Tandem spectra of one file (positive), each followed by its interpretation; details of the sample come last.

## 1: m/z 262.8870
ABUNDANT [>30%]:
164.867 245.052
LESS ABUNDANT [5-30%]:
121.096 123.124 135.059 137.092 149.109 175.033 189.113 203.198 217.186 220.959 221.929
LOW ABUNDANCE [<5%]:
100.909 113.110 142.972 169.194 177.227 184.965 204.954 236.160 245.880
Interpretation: Likely inorganic or metal-containing ion. A better scan would help confirm this. Estimated probability 0.78. Eluted at 2.5 min.

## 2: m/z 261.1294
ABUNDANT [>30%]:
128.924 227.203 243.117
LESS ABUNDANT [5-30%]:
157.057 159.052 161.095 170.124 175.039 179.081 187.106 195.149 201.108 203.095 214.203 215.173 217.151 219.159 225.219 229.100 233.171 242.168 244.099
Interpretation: Ion formula probably C10H22NaO6+. This ion alone may not settle the call. Some main peaks are unassigned, so the spectrum may be mixed. Eluted at 3.2 min.

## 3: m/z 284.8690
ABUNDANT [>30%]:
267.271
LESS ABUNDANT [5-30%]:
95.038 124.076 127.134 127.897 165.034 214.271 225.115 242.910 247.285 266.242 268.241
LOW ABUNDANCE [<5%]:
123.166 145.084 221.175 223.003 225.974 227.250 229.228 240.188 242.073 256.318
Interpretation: Likely inorganic or metal-containing ion. A better scan would help confirm this. Estimated probability 0.78. Eluted at 2.4 min.

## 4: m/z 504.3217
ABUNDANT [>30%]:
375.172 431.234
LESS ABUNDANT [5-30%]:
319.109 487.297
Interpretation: Ion formula probably C29H47NO4P+. Estimated probability 0.59. Eluted at 2.8 min.
Fragment ions: 487.297 = C29H44O4P+ (loss of NH3); 431.234 = C25H36O4P+ (loss of C4H11N); 375.172 = C21H28O4P+; 319.109 = C17H20O4P+
Ranked candidates for C29H43O4P [M+NH4]+: 0.47 CC(C)(C)c1cc2c(c(C(C)(C)C)c1)OP(=O)(O)Oc1c(cc(C(C)(C)C)cc1C(C)(C)C)C2; 0.53 none of these

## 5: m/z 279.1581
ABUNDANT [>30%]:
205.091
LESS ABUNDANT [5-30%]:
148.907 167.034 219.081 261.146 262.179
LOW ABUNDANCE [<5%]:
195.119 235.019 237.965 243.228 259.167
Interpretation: Ion formula probably C16H23O4+. Some main peaks are unassigned, so the spectrum may be mixed. Eluted at 2.1 min.

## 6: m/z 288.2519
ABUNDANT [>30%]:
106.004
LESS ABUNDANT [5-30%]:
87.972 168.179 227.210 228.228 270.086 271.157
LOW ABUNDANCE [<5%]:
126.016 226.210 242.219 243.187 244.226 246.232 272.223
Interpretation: Ion formula probably C16H34NO3+. Eluted at 2.7 min.

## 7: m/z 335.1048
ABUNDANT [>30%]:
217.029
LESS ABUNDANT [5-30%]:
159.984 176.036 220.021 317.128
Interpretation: Ion formula probably C16H19N2O4S+. A better scan would help confirm this. Eluted at 2.8 min.

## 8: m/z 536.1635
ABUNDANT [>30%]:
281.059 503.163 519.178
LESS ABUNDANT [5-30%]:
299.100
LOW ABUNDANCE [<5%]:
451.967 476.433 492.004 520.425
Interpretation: Likely siloxane background ion. A better scan would help confirm this. Estimated probability 0.93. Eluted at 2.4 min.

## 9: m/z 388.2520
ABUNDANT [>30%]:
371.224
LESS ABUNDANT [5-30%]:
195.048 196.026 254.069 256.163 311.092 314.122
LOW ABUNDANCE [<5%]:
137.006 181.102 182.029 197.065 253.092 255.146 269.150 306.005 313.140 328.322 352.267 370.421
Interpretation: The ion is C16H38NO9+. A better scan would help confirm this. Eluted at 3.3 min.

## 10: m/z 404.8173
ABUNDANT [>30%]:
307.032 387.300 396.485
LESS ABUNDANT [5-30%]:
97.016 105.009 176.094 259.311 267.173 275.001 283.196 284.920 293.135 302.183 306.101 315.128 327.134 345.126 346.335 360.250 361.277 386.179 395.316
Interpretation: Likely inorganic or metal-containing ion. A better scan would help confirm this. Estimated probability 0.78. Eluted at 2.7 min.

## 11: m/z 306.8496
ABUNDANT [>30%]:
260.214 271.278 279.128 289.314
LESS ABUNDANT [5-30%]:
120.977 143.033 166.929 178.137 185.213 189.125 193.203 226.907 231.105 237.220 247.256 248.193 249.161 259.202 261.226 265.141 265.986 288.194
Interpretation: Likely inorganic or metal-containing ion. A better scan would help confirm this. Estimated probability 0.77. Eluted at 2.6 min.

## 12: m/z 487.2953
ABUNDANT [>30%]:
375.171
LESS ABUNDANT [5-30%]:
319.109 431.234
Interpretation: Tentatively CC(C)(C)c1cc2c(c(C(C)(C)C)c1)OP(=O)(O)Oc1c(cc(C(C)(C)C)cc1C(C)(C)C)C2 (C29H43O4P, [M+H]+). Likely class: Organic phosphoric acids and derivatives. Estimated probability 0.54. Eluted at 2.8 min.
Fragment ions: 431.234 = C25H36O4P+ (loss of C4H8); 375.171 = C21H28O4P+; 319.109 = C17H20O4P+
Ranked candidates for C29H43O4P [M+H]+: 0.54 CC(C)(C)c1cc2c(c(C(C)(C)C)c1)OP(=O)(O)Oc1c(cc(C(C)(C)C)cc1C(C)(C)C)C2; 0.04 CC(C)(C)c1ccc2c(C(C)(C)C)c1Cc1c(C(C)(C)C)ccc(c1C(C)(C)C)OP(=O)(O)O2; 0.04 COP1(=O)Oc2c(cc(C(C)(C)C)cc2C(C)(C)C)-c2cc(C(C)(C)C)cc(C(C)(C)C)c2O1; 0.04 CC(C)(C)c1cc2c(c(C(C)(C)C)c1)Cc1c(cc(C(C)(C)C)cc1C(C)(C)C)OP(=O)(O)O2; 0.34 none of these

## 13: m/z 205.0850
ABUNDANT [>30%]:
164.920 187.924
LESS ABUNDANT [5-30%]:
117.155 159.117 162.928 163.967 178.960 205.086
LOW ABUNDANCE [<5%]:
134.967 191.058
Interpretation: Likely inorganic or metal-containing ion. Estimated probability 0.80. Eluted at 2.4 min.

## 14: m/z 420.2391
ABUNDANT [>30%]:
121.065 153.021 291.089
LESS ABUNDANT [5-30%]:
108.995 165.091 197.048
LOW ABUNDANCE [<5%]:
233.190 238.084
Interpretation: [M+NH4]+ of C20H34O6S; a weak lead is entsufon, CC(C)(C)CC(C)(C)c1ccc(OCCOCCOCCS(=O)(=O)O)cc1 or something close to it. Likely class: Benzene and substituted derivatives. Estimated probability 0.53. Eluted at 3.0 min.
Fragment ions: 291.089 = C12H19O6S+; 197.048 = C6H13O5S+; 165.091 = C10H13O2+; 153.021 = C4H9O4S+; 121.065 = C8H9O+; 108.995 = C2H5O3S+
Ranked candidates for C20H34O6S [M+NH4]+: 0.49 entsufon, CC(C)(C)CC(C)(C)c1ccc(OCCOCCOCCS(=O)(=O)O)cc1; 0.51 none of these

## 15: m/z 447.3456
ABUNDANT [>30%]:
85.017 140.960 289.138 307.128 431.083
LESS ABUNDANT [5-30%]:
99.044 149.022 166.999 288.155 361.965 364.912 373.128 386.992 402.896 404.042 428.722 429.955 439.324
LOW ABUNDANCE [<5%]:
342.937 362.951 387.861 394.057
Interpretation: Ion formula probably C28H47O4+. A better scan would help confirm this. Some main peaks are unassigned, so the spectrum may be mixed. Eluted at 2.2 min.

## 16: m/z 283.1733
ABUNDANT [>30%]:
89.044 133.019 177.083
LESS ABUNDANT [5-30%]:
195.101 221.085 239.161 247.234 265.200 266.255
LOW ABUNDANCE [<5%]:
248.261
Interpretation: The ion is C12H27O7+. A better scan would help confirm this. Some main peaks are unassigned, so the spectrum may be mixed. Eluted at 3.1 min.

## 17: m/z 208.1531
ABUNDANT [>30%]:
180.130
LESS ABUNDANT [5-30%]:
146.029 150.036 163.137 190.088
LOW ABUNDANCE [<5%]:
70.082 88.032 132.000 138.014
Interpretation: Ion formula probably C9H22NO4+. A better scan would help confirm this. Some main peaks are unassigned, so the spectrum may be mixed. Eluted at 3.2 min.

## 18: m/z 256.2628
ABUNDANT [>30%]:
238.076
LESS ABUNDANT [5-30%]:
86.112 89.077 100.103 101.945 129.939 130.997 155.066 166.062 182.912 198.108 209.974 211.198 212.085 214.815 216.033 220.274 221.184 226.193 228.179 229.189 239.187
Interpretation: Ion formula probably C16H34NO+. A better scan would help confirm this. Some main peaks are unassigned, so the spectrum may be mixed. Eluted at 2.2 min.

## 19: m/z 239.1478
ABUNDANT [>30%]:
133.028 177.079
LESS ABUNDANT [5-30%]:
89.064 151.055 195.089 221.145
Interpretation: The ion is C10H23O6+. A better scan would help confirm this. Some main peaks are unassigned, so the spectrum may be mixed. Eluted at 2.9 min.

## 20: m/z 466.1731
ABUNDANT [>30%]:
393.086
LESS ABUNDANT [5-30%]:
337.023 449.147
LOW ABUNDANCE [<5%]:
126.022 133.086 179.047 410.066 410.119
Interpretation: Tentative formulas, best first: C28H24N3O4+ 0.73. Assuming C28H24N3O4+: fragments: 449.147 C28H21N2O4+, 393.086 C24H13N2O4+. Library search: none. Eluted at 3.0 min.

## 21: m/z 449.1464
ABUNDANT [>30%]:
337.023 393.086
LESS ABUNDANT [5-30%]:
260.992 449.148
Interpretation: Ion formula probably C19H31O8P2+. A better scan would help confirm this. Estimated probability 0.71. Eluted at 2.9 min.
Fragment ions: 449.148 = precursor; 393.086 = C15H23O8P2+ (loss of C4H8); 337.023 = C11H15O8P2+; 260.992 = C5H11O8P2+
Ranked candidates for C19H30O8P2 [M+H]+: 0.32 CC(C)(C)c1ccc(OP2(=O)OCC3(COP(=O)(O)OC3)CO2)c(C(C)(C)C)c1; 0.68 none of these

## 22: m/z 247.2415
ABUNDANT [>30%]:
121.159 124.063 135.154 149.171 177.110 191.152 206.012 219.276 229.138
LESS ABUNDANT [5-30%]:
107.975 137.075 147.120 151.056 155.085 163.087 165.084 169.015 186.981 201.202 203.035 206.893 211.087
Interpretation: Precursor loses C2H6O to 201.202. No formula scored well. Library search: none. Eluted at 1.8 min.

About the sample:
Source: Homo sapiens
Mass spectrometer: LTQ Orbitrap Velos
Treatment: MERS-CoV delta16 mutant infection
Time: 3 hours
Material: Calu-3 2B4 cells
Method: lipidomics, positive mode
Data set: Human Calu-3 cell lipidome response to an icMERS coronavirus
